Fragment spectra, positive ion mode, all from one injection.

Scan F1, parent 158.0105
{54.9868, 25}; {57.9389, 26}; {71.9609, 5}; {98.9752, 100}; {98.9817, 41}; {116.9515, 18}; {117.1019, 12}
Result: Reads as inorganic or metal-containing ion. A better scan would help confirm this. It comes off at 3.9 min.

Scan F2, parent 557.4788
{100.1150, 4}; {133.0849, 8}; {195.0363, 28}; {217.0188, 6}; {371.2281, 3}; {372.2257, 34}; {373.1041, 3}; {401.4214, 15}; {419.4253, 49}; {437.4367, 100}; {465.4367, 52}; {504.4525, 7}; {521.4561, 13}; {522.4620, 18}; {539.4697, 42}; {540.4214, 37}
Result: Best ion formula, uncertain: C33H65O6+. This ion alone may not settle the call. It comes off at 4.3 min.
Annotated peaks: 419.4253: C29H55O+; 437.4367: C29H57O2+; 521.4561: C33H61O4+; 539.4697: C33H63O5+

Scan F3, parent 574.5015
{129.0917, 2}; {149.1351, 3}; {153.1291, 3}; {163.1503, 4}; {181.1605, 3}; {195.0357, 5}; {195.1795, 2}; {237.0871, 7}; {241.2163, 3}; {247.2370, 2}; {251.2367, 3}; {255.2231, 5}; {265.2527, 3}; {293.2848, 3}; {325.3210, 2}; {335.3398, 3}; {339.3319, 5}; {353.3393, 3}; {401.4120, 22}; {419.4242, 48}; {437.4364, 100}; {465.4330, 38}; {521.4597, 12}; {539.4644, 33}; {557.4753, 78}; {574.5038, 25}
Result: Likely formula C33H64O6 ([M+NH4]+, ion C33H68NO6+). It comes off at 4.3 min.
Annotated peaks: 437.4364: C29H57O2+; 465.4330: C30H57O3+; 521.4597: C33H61O4+; 539.4644: C33H63O5+; 557.4753: C33H65O6+; 574.5038: precursor

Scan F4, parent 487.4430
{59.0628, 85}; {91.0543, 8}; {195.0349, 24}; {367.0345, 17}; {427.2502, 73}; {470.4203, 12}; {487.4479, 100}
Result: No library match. No formula scored well. Losses from the precursor: NH3 to 470.4203. By mass alone: 91.0543 C7H7+. It comes off at 4.7 min.

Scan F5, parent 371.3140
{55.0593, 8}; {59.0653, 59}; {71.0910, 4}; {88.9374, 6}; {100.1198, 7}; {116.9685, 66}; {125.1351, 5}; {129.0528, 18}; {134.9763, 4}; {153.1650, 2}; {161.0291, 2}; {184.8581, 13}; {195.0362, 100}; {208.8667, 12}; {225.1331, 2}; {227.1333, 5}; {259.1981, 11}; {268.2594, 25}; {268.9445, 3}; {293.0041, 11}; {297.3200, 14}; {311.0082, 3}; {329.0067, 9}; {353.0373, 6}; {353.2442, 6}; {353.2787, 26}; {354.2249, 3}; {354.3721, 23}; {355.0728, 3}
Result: Best ion formula, uncertain: C22H43O4+. This spectrum alone may not be enough to confirm it. It comes off at 5.0 min.

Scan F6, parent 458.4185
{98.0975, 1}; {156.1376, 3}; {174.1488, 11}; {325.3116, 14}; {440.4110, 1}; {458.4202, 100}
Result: Best ion formula, uncertain: C27H56NO4+. A better scan would help confirm this. It comes off at 5.1 min.
Annotated peaks: 98.0975: C6H12N+; 156.1376: C9H18NO+; 174.1488: C9H20NO2+; 325.3116: C21H41O2+; 440.4110: C27H54NO3+; 458.4202: precursor

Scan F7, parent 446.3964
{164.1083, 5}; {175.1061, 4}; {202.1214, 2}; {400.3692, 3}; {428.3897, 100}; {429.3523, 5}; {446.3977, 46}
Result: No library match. Tentative formulas, best first: C29H52NO2+ (score 0.91, explains 48%). Top candidate: [M+H]+ of C29H51NO2. Under C29H52NO2+: main product ions: 428.3897 C29H50NO+, 164.1083 C10H14NO+. Losses from the precursor: H2O to 428.3897. It comes off at 5.2 min.

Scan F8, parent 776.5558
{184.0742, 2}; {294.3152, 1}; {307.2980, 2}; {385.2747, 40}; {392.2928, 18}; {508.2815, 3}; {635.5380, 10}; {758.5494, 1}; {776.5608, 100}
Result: A weak lead: PE O-40:7, C45H78NO7P, [M+H]+. It comes off at 7.3 min.
Annotated peaks: 184.0742: C5H15NO4P+; 508.2815: C27H43NO6P+; 776.5608: precursor

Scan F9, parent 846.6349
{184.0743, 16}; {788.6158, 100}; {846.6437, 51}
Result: Best ion formula, uncertain: C50H89NO7P+. A better scan would help confirm this. Some main peaks are unassigned, so the spectrum may be mixed. It comes off at 7.4 min.

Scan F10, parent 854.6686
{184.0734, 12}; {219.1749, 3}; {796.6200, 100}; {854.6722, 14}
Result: Best ion formula, uncertain: C49H93NO8P+. It comes off at 7.4 min.
Annotated peaks: 184.0734: C5H15NO4P+; 796.6200: C46H87NO7P+; 854.6722: precursor

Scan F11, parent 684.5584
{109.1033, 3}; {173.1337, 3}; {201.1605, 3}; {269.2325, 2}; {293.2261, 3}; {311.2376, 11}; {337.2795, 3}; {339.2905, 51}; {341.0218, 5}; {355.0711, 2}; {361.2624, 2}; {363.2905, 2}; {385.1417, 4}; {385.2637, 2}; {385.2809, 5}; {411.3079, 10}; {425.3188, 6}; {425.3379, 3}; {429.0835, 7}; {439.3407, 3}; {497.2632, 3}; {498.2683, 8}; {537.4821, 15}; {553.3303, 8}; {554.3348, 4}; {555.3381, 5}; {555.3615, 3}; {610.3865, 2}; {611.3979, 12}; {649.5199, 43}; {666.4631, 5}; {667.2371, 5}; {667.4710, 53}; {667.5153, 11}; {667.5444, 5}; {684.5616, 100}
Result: Composition C43H74NO5+; not identified further. It comes off at 7.7 min.

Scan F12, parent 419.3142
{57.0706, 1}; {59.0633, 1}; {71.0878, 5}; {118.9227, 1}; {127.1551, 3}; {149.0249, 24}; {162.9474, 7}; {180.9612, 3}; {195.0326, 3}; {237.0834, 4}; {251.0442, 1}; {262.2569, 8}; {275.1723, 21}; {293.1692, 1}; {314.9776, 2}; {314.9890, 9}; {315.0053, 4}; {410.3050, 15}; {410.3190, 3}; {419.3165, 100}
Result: Composition C26H43O4+; not identified further. A better scan would help confirm this. It comes off at 7.7 min.

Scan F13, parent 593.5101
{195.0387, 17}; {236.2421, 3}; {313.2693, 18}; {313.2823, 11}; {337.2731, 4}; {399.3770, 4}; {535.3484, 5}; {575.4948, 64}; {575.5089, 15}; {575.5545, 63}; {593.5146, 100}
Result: Best ion formula, uncertain: C37H69O5+. A better scan would help confirm this. It comes off at 7.7 min.

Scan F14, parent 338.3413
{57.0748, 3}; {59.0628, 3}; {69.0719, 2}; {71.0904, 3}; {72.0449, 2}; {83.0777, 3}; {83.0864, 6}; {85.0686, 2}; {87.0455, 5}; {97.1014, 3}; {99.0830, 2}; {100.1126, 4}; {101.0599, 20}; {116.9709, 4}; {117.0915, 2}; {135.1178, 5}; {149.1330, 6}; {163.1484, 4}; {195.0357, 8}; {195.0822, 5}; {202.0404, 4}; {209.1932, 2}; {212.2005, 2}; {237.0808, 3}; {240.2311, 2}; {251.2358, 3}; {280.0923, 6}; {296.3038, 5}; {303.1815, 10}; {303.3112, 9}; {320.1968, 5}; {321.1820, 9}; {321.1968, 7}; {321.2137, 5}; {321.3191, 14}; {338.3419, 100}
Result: Best ion formula, uncertain: C22H44NO+. A better scan would help confirm this. It comes off at 7.9 min.

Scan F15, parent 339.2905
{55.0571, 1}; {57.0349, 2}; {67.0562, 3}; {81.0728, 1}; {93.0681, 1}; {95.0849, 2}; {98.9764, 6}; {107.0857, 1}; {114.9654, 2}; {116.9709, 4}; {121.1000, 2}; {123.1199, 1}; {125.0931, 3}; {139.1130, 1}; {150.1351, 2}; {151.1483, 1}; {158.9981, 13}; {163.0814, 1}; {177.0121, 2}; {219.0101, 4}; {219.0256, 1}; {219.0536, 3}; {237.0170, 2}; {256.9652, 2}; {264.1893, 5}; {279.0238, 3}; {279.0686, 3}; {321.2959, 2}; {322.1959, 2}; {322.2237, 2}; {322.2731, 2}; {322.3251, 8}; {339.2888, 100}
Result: Composition C21H39O3+; not identified further. May be an in-source fragment. It comes off at 8.1 min.

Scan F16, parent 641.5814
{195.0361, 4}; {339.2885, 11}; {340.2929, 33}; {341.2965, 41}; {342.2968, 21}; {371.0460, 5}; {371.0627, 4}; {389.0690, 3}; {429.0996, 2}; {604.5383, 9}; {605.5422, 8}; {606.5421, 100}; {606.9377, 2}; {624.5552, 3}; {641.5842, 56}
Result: Best ion formula, uncertain: C41H78NaO3+. This ion alone may not settle the call. It comes off at 8.1 min.

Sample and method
Sample origin: Homo sapiens
Study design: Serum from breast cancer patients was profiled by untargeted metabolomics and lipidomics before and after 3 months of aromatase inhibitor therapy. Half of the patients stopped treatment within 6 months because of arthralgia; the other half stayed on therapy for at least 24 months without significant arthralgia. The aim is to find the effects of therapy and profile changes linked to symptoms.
Material: serum
Time: 3 months
Clinical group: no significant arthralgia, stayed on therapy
Method: positive mode
Treatment: aromatase inhibitor therapy
Study: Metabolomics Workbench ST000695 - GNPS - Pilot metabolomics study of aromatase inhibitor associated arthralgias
